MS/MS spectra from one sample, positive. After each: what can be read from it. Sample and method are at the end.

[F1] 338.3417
strong (>30%): 215.9980 338.3417 [C22H44NO+ (precursor)]
medium (5-30%): 57.0707 [C4H9+] 69.0706 [C5H9+] 81.0705 [C6H9+] 83.0861 [C6H11+] 95.0860 [C7H11+] 97.1017 [C7H13+] 303.3046 [C22H39+ (H2O + NH3 lost)] 321.3152 [C22H41O+ (NH3 lost)]
Best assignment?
The ion is C22H44NO+. RT 10.5 min.

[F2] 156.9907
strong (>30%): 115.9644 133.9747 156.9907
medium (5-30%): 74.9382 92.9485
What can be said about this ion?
Reads as inorganic or metal-containing ion. RT 10.3 min.

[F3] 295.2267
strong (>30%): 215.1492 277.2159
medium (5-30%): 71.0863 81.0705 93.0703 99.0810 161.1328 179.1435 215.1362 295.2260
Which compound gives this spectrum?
The ion is C18H31O3+. RT 10.3 min.

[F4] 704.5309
strong (>30%): 510.4883 [C32H64NO3+ (C6H10O7 lost)] 528.4987 [C32H66NO4+ (C6H8O6 lost)]
medium (5-30%): 95.0862 [C7H11+] 244.2270 [C14H30NO2+] 266.2841 [C18H36N+] 284.2949 [C18H38NO+] 492.4782 [C32H62NO2+]
weak (<5%): 60.0452 [C2H6NO+] 81.0705 [C6H9+]
Annotation?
[M+H]+ of C38H73NO10; a weak lead is Alpha-Galactouronosylceramide II, CCCCCCCCCCCCCCCC(O)C(COC1OC(C(=O)O)C(O)C(O)C1O)NC(=O)C(O)CCCCCCCCCCCC or something close to it. RT 10.1 min.
Candidates for C38H73NO10 [M+H]+, with the chance of each: 0.70 Alpha-Galactouronosylceramide II, CCCCCCCCCCCCCCCC(O)C(COC1OC(C(=O)O)C(O)C(O)C1O)NC(=O)C(O)CCCCCCCCCCCC; 0.30 not listed

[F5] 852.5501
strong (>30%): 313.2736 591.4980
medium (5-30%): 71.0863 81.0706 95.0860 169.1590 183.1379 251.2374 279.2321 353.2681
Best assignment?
No confident match or formula. RT 10.6 min.

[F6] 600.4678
strong (>30%): 89.0602 [C4H9O2+] 133.0860 [C6H13O3+] 415.2533
medium (5-30%): 87.0445 [C4H7O2+] 130.0863 177.1120 [C8H17O4+] 301.7047
weak (<5%): 600.4651 [C30H66NO10+ (precursor)]
What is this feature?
Likely Polidocanol, CCCCCCCCCCCCOCCOCCOCCOCCOCCOCCOCCOCCOCCO or a close isomer (C30H62O10, [M+NH4]+). RT 10.6 min.
Candidates for C30H62O10 [M+NH4]+, with the chance of each: 0.71 Polidocanol, CCCCCCCCCCCCOCCOCCOCCOCCOCCOCCOCCOCCOCCO; 0.29 not listed

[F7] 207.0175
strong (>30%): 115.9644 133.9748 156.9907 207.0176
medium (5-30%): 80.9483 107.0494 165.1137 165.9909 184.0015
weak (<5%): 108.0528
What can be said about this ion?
No confident match or formula. RT 10.4 min.

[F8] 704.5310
strong (>30%): 510.4883 [C32H64NO3+ (C6H10O7 lost)] 528.4987 [C32H66NO4+ (C6H8O6 lost)]
medium (5-30%): 60.0452 [C2H6NO+] 95.0860 [C7H11+] 244.2270 [C14H30NO2+] 266.2844 [C18H36N+] 284.2946 [C18H38NO+] 492.4781 [C32H62NO2+]
weak (<5%): 97.1016 [C7H13+]
Annotation?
[M+H]+ of C38H73NO10; a weak lead is Alpha-Galactouronosylceramide II, CCCCCCCCCCCCCCCC(O)C(COC1OC(C(=O)O)C(O)C(O)C1O)NC(=O)C(O)CCCCCCCCCCCC or something close to it. RT 10.3 min.
Candidates for C38H73NO10 [M+H]+, with the chance of each: 0.70 Alpha-Galactouronosylceramide II, CCCCCCCCCCCCCCCC(O)C(COC1OC(C(=O)O)C(O)C(O)C1O)NC(=O)C(O)CCCCCCCCCCCC; 0.30 not listed

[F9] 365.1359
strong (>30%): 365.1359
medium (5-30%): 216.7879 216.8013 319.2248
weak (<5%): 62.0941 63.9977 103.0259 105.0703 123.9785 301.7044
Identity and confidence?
The ion is C20H22NaO5+. This ion alone may not settle the call. RT 10.3 min.

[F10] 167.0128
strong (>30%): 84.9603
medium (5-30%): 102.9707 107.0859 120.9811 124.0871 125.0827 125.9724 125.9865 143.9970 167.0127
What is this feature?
Reads as inorganic or metal-containing ion. RT 10.1 min.

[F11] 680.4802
strong (>30%): 439.2032 [C26H32O4P+] 495.2661 [C30H40O4P+ (C12H27N lost)] 551.3297 [C34H48O4P+ (C8H19N lost)] 607.3894 663.4554 [C42H64O4P+ (NH3 lost)]
medium (5-30%): 301.7052 383.1409 [C22H24O4P+] 406.7639 546.5840 676.8201
What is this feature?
Likely Tris(2,4-di-tert-butylphenyl)phosphate, CC(C)(C)c1ccc(OP(=O)(Oc2ccc(C(C)(C)C)cc2C(C)(C)C)Oc2ccc(C(C)(C)C)cc2C(C)(C)C)c(C(C)(C)C)c1 (C42H63O4P, [M+NH4]+). Likely class: Organic phosphoric acids and derivatives. RT 10.6 min.
Candidates for C42H63O4P [M+NH4]+, with the chance of each: 0.82 Tris(2,4-di-tert-butylphenyl)phosphate, CC(C)(C)c1ccc(OP(=O)(Oc2ccc(C(C)(C)C)cc2C(C)(C)C)Oc2ccc(C(C)(C)C)cc2C(C)(C)C)c(C(C)(C)C)c1; 0.18 not listed

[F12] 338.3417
strong (>30%): 217.7657 338.3415 [C22H44NO+ (precursor)]
medium (5-30%): 57.0707 [C4H9+] 69.0706 [C5H9+] 83.0862 [C6H11+] 95.0860 [C7H11+] 97.1016 [C7H13+] 111.1172 [C8H15+] 303.3038 321.3150 [C22H41O+ (NH3 lost)]
What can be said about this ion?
A weak lead: FA 22:1 amide, C22H43NO, [M+H]+. RT 10.3 min.

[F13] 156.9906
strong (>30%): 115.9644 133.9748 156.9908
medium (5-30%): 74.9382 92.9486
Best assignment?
Reads as inorganic or metal-containing ion. RT 10.1 min.

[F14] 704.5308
strong (>30%): 510.4883 [C32H64NO3+ (C6H10O7 lost)] 528.4987 [C32H66NO4+ (C6H8O6 lost)]
medium (5-30%): 60.0452 [C2H6NO+] 95.0861 [C7H11+] 215.7508 244.2271 [C14H30NO2+] 266.2845 [C18H36N+] 284.2946 [C18H38NO+] 492.4785 [C32H62NO2+]
weak (<5%): 81.0704 [C6H9+]
What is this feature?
[M+H]+ of C38H73NO10; a weak lead is Alpha-Galactouronosylceramide II, CCCCCCCCCCCCCCCC(O)C(COC1OC(C(=O)O)C(O)C(O)C1O)NC(=O)C(O)CCCCCCCCCCCC or something close to it. RT 10.5 min.
Candidates for C38H73NO10 [M+H]+, with the chance of each: 0.69 Alpha-Galactouronosylceramide II, CCCCCCCCCCCCCCCC(O)C(COC1OC(C(=O)O)C(O)C(O)C1O)NC(=O)C(O)CCCCCCCCCCCC; 0.31 not listed

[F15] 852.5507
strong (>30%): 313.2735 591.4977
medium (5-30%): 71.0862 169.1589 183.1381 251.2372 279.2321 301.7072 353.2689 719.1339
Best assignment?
No annotation. RT 10.5 min.

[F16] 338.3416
strong (>30%): 338.3416 [C22H44NO+ (precursor)]
medium (5-30%): 57.0706 [C4H9+] 69.0706 [C5H9+] 71.0862 [C5H11+] 81.0705 [C6H9+] 83.0861 [C6H11+] 95.0860 [C7H11+] 97.1017 [C7H13+] 303.3049 [C22H39+ (H2O + NH3 lost)] 321.3147
What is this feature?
Ion C22H44NO+, likely [M+H]+ of C22H43NO; structure open. RT 10.6 min.

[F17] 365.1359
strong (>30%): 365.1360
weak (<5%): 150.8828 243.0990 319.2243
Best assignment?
Tentative composition C20H22NaO5+. RT 10.1 min.

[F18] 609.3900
strong (>30%): 273.1121 [C16H17O4+]
medium (5-30%): 180.1382 [C11H18NO+] 241.0863 [C15H13O3+] 259.0966 [C15H15O4+] 271.0962
weak (<5%): 423.2168 [C26H31O5+ (C10H22N2O lost)]
Annotation?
[M+H]+ of C36H52N2O6; a weak lead is COc1cc(CNC(=O)CCCCC=CC(C)C)cc(-c2cc(CNC(=O)CCCCC=CC(C)C)cc(OC)c2O)c1O or something close to it. RT 10.2 min.
Candidates for C36H52N2O6 [M+H]+, with the chance of each: 0.49 COc1cc(CNC(=O)CCCCC=CC(C)C)cc(-c2cc(CNC(=O)CCCCC=CC(C)C)cc(OC)c2O)c1O; 0.06 COc1c(O)ccc(CNC(=O)CCCCC=CC(C)C)c1-c1c(CNC(=O)CCCCC=CC(C)C)ccc(O)c1OC; 0.06 COc1cc(CNC(=O)CCCCC=CC(C)C)cc(-c2c(CNC(=O)CCCCC=CC(C)C)ccc(O)c2OC)c1O; 0.05 COc1cc(CNC(=O)CCCCC=CC(C)C)ccc1Oc1cc(CNC(=O)CCCCC=CC(C)C)cc(OC)c1O; 0.34 not listed

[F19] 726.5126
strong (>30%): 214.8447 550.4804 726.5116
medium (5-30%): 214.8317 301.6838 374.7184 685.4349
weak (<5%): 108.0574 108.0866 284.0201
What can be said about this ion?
The ion is C38H73NNaO10+. This ion alone may not settle the call. Much of the strong signal is not assigned to this ion. RT 10.3 min.

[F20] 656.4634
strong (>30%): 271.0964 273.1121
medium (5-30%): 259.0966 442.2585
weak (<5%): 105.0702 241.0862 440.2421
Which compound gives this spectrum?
Candidate ion formulas, none certain: C38H62N3O6+ (83% of fragment height). RT 10.4 min.

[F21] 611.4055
strong (>30%): 259.0967 [C15H15O4+] 271.0969 [C16H15O4+] 273.1121 [C16H17O4+]
medium (5-30%): 241.0862 [C15H13O3+]
weak (<5%): 88.0455 257.1530
Best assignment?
Likely 6'',7''-dihydro-5',5'''-dicapsaicin, COc1cc(CNC(=O)CCCCC=CC(C)C)cc(-c2cc(CNC(=O)CCCCCCC(C)C)cc(OC)c2O)c1O (C36H54N2O6, [M+H]+). RT 10.4 min.
Candidates for C36H54N2O6 [M+H]+, with the chance of each: 0.70 6'',7''-dihydro-5',5'''-dicapsaicin, COc1cc(CNC(=O)CCCCC=CC(C)C)cc(-c2cc(CNC(=O)CCCCCCC(C)C)cc(OC)c2O)c1O; 0.30 not listed

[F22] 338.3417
strong (>30%): 217.7653 338.3416 [C22H44NO+ (precursor)]
medium (5-30%): 69.0706 [C5H9+] 71.0861 [C5H11+] 81.0704 [C6H9+] 83.0863 [C6H11+] 97.1016 [C7H13+] 109.1016 [C8H13+] 303.3043 321.3154 [C22H41O+ (NH3 lost)]
Identity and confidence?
The ion is C22H44NO+. RT 10.2 min.

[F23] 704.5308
strong (>30%): 510.4879 [C32H64NO3+ (C6H10O7 lost)] 528.4987 [C32H66NO4+ (C6H8O6 lost)]
medium (5-30%): 60.0452 [C2H6NO+] 217.7569 244.2269 [C14H30NO2+] 266.2842 [C18H36N+] 284.2946 [C18H38NO+] 492.4771
weak (<5%): 95.0860 [C7H11+] 254.2842 [C17H36N+]
Identity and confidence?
[M+H]+ of C38H73NO10; a weak lead is Alpha-Galactouronosylceramide II, CCCCCCCCCCCCCCCC(O)C(COC1OC(C(=O)O)C(O)C(O)C1O)NC(=O)C(O)CCCCCCCCCCCC or something close to it. RT 10.6 min.
Candidates for C38H73NO10 [M+H]+, with the chance of each: 0.70 Alpha-Galactouronosylceramide II, CCCCCCCCCCCCCCCC(O)C(COC1OC(C(=O)O)C(O)C(O)C1O)NC(=O)C(O)CCCCCCCCCCCC; 0.30 not listed

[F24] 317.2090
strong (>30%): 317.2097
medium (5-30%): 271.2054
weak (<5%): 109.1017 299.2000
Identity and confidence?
The ion is C18H30NaO3+. This ion alone may not settle the call. RT 10.4 min.

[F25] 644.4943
strong (>30%): 89.0602 [C4H9O2+] 133.0860 [C6H13O3+] 459.2792
medium (5-30%): 87.0446 [C4H7O2+] 130.0864 177.1121 [C8H17O4+]
weak (<5%): 283.1749 [C12H27O7+] 546.9404
What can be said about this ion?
Ion C32H70NO11+, likely [M+NH4]+ of C32H66O11; structure open. RT 10.6 min.
Candidates for C32H66O11 [M+NH4]+, with the chance of each: 0.37 CCCCCCCCCCCCOCCOCCOCCOCCOCCOCCOCCOCCOCCOCCO; 0.06 CC(C)CC(C)CC(CC(C)C)OCCOCCOCCOCCOCCOCCOCCOCCOCCOCCO; 0.04 CCCCCCCCCCC(C)OCCOCCOCCOCCOCCOCCOCCOCCOCCOCCO (in silico); 0.53 not listed

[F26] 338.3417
strong (>30%): 217.7583 338.3417 [C22H44NO+ (precursor)]
medium (5-30%): 69.0706 [C5H9+] 81.0704 [C6H9+] 83.0862 [C6H11+] 95.0860 [C7H11+] 97.1015 [C7H13+] 135.1169 [C10H15+] 303.3037 321.3151 [C22H41O+ (NH3 lost)]
Best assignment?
The ion is C22H44NO+. RT 10.4 min.

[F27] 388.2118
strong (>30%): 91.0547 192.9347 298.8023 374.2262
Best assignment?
Tentative composition C22H30NO5+. RT 10.2 min.

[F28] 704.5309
strong (>30%): 510.4883 [C32H64NO3+ (C6H10O7 lost)] 528.4990 [C32H66NO4+ (C6H8O6 lost)]
medium (5-30%): 60.0452 [C2H6NO+] 95.0860 [C7H11+] 244.2268 [C14H30NO2+] 266.2843 [C18H36N+] 284.2947 [C18H38NO+] 492.4790 [C32H62NO2+]
weak (<5%): 67.0550 [C5H7+] 81.0706 [C6H9+]
Identity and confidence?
[M+H]+ of C38H73NO10; a weak lead is Alpha-Galactouronosylceramide II, CCCCCCCCCCCCCCCC(O)C(COC1OC(C(=O)O)C(O)C(O)C1O)NC(=O)C(O)CCCCCCCCCCCC or something close to it. RT 10.2 min.
Candidates for C38H73NO10 [M+H]+, with the chance of each: 0.70 Alpha-Galactouronosylceramide II, CCCCCCCCCCCCCCCC(O)C(COC1OC(C(=O)O)C(O)C(O)C1O)NC(=O)C(O)CCCCCCCCCCCC; 0.30 not listed

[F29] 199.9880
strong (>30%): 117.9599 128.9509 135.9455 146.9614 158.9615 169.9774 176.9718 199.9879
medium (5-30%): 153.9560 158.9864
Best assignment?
Reads as inorganic or metal-containing ion. RT 10.1 min.

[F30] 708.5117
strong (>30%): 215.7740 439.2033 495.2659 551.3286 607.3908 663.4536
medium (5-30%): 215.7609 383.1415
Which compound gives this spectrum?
Candidate ion formulas, none certain: C44H71NO4P+ (69% of fragment height). RT 10.6 min.

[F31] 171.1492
strong (>30%): 89.0715 [C3H9N2O+ (C6H10 lost)] 171.1492 [C9H19N2O+ (precursor)]
medium (5-30%): 72.0451 [C3H6NO+ (C6H13N lost)] 83.0862 [C6H11+ (C3H8N2O lost)]
What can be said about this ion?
Ion C9H19N2O+, likely [M+H]+ of C9H18N2O; structure open. RT 10.1 min.
Candidates for C9H18N2O [M+H]+, with the chance of each: 0.28 3-Cyclohexyl-1,1-dimethylurea, CN(C)C(=O)NC1CCCCC1; 0.72 not listed

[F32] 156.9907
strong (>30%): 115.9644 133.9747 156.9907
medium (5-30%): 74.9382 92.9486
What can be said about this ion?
Reads as inorganic or metal-containing ion. RT 10.0 min.

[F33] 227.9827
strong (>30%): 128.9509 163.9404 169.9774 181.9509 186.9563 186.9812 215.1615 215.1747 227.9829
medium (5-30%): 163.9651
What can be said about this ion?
Reads as inorganic or metal-containing ion. RT 10.2 min.

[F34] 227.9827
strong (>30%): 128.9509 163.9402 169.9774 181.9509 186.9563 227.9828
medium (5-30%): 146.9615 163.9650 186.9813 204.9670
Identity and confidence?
Reads as inorganic or metal-containing ion. RT 10.1 min.

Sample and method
Sample: run type: pooled QC; method: laboratory 8
Dataset: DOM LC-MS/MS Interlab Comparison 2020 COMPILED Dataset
